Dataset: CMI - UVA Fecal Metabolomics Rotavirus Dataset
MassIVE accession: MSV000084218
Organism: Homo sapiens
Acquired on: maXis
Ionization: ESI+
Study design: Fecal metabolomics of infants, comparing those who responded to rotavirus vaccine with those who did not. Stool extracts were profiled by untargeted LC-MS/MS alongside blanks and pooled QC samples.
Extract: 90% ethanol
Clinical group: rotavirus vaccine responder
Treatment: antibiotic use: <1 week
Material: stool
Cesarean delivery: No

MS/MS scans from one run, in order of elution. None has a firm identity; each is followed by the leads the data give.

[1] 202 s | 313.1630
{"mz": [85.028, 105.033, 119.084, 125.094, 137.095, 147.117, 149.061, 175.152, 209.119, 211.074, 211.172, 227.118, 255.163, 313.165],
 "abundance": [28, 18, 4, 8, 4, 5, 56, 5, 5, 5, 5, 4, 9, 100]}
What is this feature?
Fragments with one fitting formula: 147.117 C11H15+.

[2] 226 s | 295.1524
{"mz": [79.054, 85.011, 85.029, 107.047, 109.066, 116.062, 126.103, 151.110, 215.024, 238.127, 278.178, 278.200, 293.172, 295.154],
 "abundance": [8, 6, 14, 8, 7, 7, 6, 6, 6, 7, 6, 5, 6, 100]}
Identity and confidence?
Fragments with one fitting formula: 109.066 C7H9O+, 85.029 C4H5O2+, 79.054 C6H7+.

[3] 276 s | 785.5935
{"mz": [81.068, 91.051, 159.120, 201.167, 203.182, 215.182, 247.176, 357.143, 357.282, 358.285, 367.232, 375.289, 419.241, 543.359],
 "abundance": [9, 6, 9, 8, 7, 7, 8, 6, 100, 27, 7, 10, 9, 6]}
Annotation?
Ion formula C48H81O8+; adduct and structure open.

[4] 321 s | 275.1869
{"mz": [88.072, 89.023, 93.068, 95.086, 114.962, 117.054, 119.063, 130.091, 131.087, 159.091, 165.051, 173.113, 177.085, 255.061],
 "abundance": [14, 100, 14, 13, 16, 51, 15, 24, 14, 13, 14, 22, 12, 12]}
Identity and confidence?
Tentative composition C14H27O5+. This scan alone may not settle the call.

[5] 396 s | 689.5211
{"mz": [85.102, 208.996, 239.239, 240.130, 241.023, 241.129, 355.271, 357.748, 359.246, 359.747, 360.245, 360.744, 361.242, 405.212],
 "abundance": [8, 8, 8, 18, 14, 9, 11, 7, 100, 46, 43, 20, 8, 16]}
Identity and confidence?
Fragments with one fitting formula: 85.102 C6H13+.

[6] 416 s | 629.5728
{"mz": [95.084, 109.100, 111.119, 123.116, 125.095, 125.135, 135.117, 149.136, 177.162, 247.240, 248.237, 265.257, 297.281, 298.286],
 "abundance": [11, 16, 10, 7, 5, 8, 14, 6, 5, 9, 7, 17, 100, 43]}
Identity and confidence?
Tentative composition C38H77O6+. Confidence 0.80.
Fragment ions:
123.116 = C9H15+
135.117 = C10H15+
297.281 = C19H37O2+

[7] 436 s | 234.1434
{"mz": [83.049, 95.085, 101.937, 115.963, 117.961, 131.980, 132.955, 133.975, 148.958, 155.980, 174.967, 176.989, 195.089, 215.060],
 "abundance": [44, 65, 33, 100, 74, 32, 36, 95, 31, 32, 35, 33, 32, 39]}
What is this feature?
No confident match or formula.

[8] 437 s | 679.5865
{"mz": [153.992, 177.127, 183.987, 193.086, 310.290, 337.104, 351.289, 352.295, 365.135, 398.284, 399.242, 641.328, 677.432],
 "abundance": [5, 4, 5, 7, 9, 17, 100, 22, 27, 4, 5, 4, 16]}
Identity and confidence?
Tentative composition C40H80NaO6+. Confidence 0.53.
Fragment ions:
177.127 = C12H17O+
